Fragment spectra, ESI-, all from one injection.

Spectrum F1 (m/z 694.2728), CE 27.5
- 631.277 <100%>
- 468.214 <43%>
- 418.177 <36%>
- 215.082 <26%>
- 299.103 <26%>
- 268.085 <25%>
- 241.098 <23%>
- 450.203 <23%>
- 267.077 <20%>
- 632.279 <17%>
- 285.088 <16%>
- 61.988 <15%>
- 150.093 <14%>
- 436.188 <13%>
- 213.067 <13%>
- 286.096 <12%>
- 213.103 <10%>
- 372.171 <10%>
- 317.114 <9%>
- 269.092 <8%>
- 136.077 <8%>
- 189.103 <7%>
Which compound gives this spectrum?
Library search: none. No formula scored well. Small ions: 150.093 C9H12NO-, 136.077 C8H10NO-.

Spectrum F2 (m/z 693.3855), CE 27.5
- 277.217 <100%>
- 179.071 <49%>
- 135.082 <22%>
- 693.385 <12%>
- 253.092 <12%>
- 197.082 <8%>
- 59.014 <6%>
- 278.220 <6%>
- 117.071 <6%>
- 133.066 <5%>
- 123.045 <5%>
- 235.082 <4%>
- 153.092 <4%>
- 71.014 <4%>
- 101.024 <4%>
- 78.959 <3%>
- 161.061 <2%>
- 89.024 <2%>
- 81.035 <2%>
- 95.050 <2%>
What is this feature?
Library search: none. No formula scored well. Small ions: 135.082 C9H11O-, 133.066 C9H9O-, 123.045 C7H7O2-, 117.071 C9H9-, 59.014 C2H3O2-.

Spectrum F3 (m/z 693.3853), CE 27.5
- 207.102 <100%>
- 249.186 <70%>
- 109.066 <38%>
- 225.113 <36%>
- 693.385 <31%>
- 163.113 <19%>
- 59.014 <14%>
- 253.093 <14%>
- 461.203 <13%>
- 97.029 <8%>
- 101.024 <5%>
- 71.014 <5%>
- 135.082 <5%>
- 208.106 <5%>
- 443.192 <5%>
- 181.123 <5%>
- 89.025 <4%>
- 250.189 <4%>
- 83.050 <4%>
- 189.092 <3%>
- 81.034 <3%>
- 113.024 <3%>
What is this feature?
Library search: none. No formula scored well. Small ions: 163.113 C11H15O-, 109.066 C7H9O-, 101.024 C4H5O3-, 97.029 C5H5O2-, 71.014 C3H3O2-, 59.014 C2H3O2-.

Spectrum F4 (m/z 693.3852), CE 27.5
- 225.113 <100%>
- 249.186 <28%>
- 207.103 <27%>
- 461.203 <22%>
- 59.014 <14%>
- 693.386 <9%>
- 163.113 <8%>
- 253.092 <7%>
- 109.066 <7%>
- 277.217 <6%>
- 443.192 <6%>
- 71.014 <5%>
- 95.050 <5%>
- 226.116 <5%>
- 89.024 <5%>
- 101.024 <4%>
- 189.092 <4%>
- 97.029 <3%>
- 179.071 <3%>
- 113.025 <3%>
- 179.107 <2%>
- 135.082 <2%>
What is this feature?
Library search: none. No formula scored well. Small ions: 163.113 C11H15O-, 109.066 C7H9O-, 95.050 C6H7O-, 71.014 C3H3O2-, 59.014 C2H3O2-.

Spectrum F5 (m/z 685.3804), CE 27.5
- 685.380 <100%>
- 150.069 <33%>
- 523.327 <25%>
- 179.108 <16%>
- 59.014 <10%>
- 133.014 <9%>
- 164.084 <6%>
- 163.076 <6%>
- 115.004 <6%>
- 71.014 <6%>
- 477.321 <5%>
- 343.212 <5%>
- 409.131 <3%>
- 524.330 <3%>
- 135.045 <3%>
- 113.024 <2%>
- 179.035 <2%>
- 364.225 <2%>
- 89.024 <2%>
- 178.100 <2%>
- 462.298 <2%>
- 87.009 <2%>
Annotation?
Ion formula probably C35H57O13-.
Peak formulas, by exact mass: m/z 685.380 precursor | m/z 179.108 C11H15O2- | m/z 179.035 C9H7O4- | m/z 164.084 C10H12O2-• | m/z 163.076 C10H11O2- | m/z 150.069 C9H10O2-• | m/z 135.045 C8H7O2- | m/z 133.014 C4H5O5- | m/z 115.004 C4H3O4- | m/z 113.024 C5H5O3- | m/z 89.024 C3H5O3- | m/z 87.009 C3H3O3- | m/z 71.014 C3H3O2- | m/z 59.014 C2H3O2-

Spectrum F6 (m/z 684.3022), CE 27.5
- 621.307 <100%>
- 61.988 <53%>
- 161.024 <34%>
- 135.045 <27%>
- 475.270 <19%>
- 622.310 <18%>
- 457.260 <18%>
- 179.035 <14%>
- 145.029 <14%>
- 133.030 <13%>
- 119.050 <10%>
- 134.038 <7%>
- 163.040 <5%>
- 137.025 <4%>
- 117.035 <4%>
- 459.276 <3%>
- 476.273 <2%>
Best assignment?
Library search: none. Tentative formulas, best first: C36H46NO12- (89% of fragment height). Assuming C36H46NO12-: main product ions: 475.270 C27H39O7-, 457.260 C27H37O6-, 179.035 C9H7O4-, 163.040 C9H7O3-, 161.024 C9H5O3-, 145.029 C9H5O2-, 137.025 C7H5O3-, 135.045 C8H7O2-, 133.030 C8H5O2-, 119.050 C8H7O-, 117.035 C8H5O-.

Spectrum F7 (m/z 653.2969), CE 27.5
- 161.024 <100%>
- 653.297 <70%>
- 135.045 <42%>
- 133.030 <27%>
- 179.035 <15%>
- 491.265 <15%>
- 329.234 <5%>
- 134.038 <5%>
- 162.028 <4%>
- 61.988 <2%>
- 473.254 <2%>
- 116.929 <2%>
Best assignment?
Ion formula probably C36H45O11-.
Peak formulas, by exact mass: m/z 653.297 precursor | m/z 491.265 C27H39O8- | m/z 329.234 C18H33O5- | m/z 179.035 C9H7O4- | m/z 161.024 C9H5O3- | m/z 135.045 C8H7O2- | m/z 133.030 C8H5O2-

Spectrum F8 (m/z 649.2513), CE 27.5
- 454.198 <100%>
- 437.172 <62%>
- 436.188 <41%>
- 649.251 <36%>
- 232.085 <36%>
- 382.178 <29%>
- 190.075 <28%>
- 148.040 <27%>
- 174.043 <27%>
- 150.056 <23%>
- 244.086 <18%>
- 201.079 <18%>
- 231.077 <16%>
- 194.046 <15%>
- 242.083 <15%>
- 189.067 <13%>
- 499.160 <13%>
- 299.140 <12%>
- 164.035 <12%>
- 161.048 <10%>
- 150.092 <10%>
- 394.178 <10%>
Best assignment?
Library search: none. No formula scored well. Small ions: 150.056 C8H8NO2-, 148.040 C8H6NO2-.

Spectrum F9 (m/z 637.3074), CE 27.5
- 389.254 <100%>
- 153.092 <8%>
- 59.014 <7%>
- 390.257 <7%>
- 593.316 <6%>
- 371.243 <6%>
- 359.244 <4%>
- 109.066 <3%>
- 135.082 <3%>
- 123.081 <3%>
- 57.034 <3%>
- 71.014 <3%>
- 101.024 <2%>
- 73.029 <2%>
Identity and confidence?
Ion C29H49O15-, likely [M-H]- of C29H50O15; structure open.
Peak formulas, by exact mass: m/z 389.254 C20H37O7- | m/z 359.244 C19H35O6- | m/z 153.092 C9H13O2- | m/z 59.014 C2H3O2-

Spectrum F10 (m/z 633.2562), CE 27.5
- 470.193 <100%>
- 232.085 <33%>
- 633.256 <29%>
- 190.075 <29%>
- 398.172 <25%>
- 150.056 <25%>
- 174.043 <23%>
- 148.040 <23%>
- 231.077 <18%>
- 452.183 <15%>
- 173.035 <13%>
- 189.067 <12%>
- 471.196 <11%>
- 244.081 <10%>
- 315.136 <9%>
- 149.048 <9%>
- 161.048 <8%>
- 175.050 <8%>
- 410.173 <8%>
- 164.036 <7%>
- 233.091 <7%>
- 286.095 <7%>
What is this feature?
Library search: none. No formula scored well. Small ions: 150.056 C8H8NO2-, 148.040 C8H6NO2-.

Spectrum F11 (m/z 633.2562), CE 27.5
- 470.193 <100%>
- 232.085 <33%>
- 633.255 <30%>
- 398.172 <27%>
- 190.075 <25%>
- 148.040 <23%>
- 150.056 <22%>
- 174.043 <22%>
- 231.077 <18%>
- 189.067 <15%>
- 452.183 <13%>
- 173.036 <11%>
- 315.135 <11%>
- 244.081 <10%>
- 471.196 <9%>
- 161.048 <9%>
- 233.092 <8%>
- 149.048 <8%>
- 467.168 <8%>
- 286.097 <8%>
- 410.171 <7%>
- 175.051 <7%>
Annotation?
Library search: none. No formula scored well. Small ions: 150.056 C8H8NO2-.

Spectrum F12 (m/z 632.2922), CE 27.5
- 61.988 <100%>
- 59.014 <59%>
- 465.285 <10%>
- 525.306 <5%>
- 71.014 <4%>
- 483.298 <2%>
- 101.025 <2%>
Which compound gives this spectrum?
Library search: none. Tentative formulas, best first: C33H48NO7P2- (100% of fragment height). Small ions: 59.014 C2H3O2-.

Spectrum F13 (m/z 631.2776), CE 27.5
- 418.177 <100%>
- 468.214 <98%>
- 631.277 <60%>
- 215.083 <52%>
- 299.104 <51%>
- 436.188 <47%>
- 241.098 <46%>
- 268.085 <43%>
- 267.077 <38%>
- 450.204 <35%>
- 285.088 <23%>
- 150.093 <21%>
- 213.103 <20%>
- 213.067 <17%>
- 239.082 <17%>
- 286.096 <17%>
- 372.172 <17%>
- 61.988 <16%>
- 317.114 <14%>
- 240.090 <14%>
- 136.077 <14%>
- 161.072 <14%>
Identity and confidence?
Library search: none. Tentative formulas, best first: C26H43N6O10S- (100% of fragment height). Small ions: 161.072 C9H9N2O-, 150.093 C9H12NO-, 136.077 C8H10NO-.

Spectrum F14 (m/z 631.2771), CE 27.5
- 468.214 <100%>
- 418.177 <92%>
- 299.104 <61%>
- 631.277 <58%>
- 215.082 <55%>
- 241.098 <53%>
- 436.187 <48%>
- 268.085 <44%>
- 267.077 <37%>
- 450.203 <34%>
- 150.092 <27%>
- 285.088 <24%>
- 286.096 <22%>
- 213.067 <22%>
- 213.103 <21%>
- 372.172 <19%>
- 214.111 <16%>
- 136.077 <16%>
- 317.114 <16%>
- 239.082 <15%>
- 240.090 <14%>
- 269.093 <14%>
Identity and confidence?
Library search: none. No formula scored well. Small ions: 150.092 C9H12NO-, 136.077 C8H10NO-.

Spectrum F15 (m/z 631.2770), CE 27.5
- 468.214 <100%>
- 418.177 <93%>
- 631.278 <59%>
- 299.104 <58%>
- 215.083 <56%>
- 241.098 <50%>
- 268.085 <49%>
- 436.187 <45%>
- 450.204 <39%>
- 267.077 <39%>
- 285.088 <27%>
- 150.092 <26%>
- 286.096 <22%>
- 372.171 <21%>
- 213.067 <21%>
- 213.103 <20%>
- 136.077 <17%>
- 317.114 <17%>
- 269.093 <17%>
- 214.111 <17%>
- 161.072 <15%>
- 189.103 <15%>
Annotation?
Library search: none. Tentative formulas, best first: C26H43N6O10S- (100% of fragment height). Small ions: 161.072 C9H9N2O-, 150.092 C9H12NO-, 136.077 C8H10NO-.

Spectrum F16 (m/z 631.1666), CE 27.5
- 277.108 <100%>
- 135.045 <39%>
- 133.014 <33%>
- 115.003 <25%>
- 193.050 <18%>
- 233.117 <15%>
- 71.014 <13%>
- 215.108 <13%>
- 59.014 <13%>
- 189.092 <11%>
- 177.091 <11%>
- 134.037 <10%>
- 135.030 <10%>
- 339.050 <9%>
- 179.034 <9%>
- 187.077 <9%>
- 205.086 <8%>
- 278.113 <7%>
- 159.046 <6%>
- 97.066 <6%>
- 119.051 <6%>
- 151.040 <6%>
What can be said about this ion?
Ion formula probably C30H31O15-.
Peak formulas, by exact mass: m/z 215.108 C14H15O2- | m/z 193.050 C10H9O4- | m/z 189.092 C12H13O2- | m/z 187.077 C12H11O2- | m/z 159.046 C10H7O2- | m/z 151.040 C8H7O3- | m/z 135.045 C8H7O2- | m/z 135.030 C4H7O5- | m/z 134.037 C8H6O2-• | m/z 133.014 C4H5O5- | m/z 119.051 C8H7O- | m/z 115.003 C4H3O4- | m/z 97.066 C6H9O- | m/z 71.014 C3H3O2- | m/z 59.014 C2H3O2-

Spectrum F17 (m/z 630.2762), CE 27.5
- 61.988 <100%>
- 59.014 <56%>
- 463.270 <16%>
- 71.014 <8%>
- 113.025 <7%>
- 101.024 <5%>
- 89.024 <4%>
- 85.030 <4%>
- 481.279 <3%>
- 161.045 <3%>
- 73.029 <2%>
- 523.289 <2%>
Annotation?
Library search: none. No formula scored well. Small ions: 113.025 C5H5O3-, 71.014 C3H3O2-, 59.014 C2H3O2-.

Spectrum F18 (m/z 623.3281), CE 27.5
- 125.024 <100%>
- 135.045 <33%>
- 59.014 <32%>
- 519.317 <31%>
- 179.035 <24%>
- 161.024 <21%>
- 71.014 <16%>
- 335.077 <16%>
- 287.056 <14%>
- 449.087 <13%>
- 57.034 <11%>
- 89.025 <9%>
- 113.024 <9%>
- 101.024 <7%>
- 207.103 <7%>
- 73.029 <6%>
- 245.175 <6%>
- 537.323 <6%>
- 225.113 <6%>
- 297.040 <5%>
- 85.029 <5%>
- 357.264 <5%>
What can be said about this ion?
Ion formula probably C29H51O14-.
Peak formulas, by exact mass: m/z 335.077 C16H15O8- | m/z 225.113 C12H17O4- | m/z 207.103 C12H15O3- | m/z 179.035 C9H7O4- | m/z 161.024 C9H5O3- | m/z 135.045 C8H7O2- | m/z 125.024 C6H5O3- | m/z 113.024 C5H5O3- | m/z 101.024 C4H5O3- | m/z 89.025 C3H5O3- | m/z 85.029 C4H5O2- | m/z 73.029 C3H5O2- | m/z 71.014 C3H3O2- | m/z 59.014 C2H3O2- | m/z 57.034 C3H5O-

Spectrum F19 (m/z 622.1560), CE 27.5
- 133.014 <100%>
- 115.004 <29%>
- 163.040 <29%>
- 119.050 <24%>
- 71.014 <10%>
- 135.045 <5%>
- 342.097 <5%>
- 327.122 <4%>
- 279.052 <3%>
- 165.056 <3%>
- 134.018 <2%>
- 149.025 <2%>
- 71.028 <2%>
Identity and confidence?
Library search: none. No formula scored well. Small ions: 115.004 C4H3O4-, 71.014 C3H3O2-.

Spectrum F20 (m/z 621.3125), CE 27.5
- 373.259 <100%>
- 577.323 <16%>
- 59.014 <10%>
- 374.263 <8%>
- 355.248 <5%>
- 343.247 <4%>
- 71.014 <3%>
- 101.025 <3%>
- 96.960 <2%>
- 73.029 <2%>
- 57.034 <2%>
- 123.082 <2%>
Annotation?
Ion C29H49O14-, likely [M-H]- of C29H50O14; structure open.
Peak formulas, by exact mass: m/z 577.323 C28H49O12- | m/z 373.259 C20H37O6- | m/z 59.014 C2H3O2-

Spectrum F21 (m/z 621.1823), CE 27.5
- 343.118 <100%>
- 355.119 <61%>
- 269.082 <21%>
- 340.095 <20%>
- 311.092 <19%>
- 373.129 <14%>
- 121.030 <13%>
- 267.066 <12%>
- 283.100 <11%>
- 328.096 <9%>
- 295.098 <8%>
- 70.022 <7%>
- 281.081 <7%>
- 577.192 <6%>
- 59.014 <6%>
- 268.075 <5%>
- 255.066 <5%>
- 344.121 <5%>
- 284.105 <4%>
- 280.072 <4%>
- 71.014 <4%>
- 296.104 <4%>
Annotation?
Ion C29H33O15-, likely [M-H]- of C29H34O15; structure open.
Peak formulas, by exact mass: m/z 373.129 C20H21O7- | m/z 355.119 C20H19O6- | m/z 343.118 C19H19O6- | m/z 340.095 C19H16O6-• | m/z 311.092 C18H15O5- | m/z 295.098 C18H15O4- | m/z 269.082 C16H13O4- | m/z 267.066 C16H11O4- | m/z 255.066 C15H11O4- | m/z 121.030 C7H5O2- | m/z 59.014 C2H3O2-

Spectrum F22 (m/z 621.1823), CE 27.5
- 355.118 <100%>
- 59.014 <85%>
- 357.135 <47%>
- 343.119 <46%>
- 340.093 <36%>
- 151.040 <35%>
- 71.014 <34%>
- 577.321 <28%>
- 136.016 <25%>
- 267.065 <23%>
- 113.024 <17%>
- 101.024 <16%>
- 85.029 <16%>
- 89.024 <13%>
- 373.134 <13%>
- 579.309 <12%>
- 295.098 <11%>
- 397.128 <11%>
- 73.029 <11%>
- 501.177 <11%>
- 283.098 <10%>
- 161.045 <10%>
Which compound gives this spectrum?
Ion C29H33O15-, likely [M+HCOO]- of C28H32O13; structure open.
Peak formulas, by exact mass: m/z 501.177 C26H29O10- | m/z 357.135 C20H21O6- | m/z 343.119 C19H19O6- | m/z 295.098 C18H15O4- | m/z 283.098 C17H15O4- | m/z 161.045 C6H9O5- | m/z 151.040 C8H7O3- | m/z 136.016 C7H4O3-• | m/z 113.024 C5H5O3- | m/z 101.024 C4H5O3- | m/z 89.024 C3H5O3- | m/z 85.029 C4H5O2- | m/z 73.029 C3H5O2- | m/z 71.014 C3H3O2- | m/z 59.014 C2H3O2-

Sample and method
Species named by the depositors: Adiantum capillus-veneris
Instrument: Q Exactive
Title: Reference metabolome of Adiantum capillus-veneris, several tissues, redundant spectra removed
